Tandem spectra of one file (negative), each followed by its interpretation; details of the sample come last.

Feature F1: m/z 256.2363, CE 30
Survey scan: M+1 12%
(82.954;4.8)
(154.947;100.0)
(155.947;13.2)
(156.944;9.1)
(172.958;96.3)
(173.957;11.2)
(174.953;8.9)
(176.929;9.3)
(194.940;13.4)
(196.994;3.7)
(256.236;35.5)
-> Ion formula C16H31O2-; adduct and structure open. What was isolated is the M+1 isotope of that ion. RT 1.0 min.

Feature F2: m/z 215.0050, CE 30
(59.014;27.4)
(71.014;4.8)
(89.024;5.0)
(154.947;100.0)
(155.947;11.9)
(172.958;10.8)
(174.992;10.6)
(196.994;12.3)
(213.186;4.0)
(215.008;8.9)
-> Tentative formulas, best first: C5H11O5S2-, score 0.71. If right, neutral C5H12O5S2, [M-H]-. Under C5H11O5S2-: main product ions: 196.994 C5H9O4S2-, 172.958 C2H5O5S2-, 154.947 C2H3O4S2-, 89.024 C3H5O3-, 71.014 C3H3O2-, 59.014 C2H3O2-. The spectrum may be mixed. RT 1.0 min.

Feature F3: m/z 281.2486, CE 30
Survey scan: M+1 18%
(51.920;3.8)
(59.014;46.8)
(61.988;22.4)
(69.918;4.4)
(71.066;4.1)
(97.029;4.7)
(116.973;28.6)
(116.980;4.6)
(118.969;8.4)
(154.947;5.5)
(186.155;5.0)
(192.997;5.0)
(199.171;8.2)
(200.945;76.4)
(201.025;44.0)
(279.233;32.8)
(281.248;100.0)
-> Ion formula C18H33O2-; adduct and structure open. RT 1.0 min.

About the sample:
Source: Homo sapiens
Acquired on: Thermo Q Exactive Orbitrap
Clinical group: healthy control
Material: blood serum
Treatment: placebo
Sample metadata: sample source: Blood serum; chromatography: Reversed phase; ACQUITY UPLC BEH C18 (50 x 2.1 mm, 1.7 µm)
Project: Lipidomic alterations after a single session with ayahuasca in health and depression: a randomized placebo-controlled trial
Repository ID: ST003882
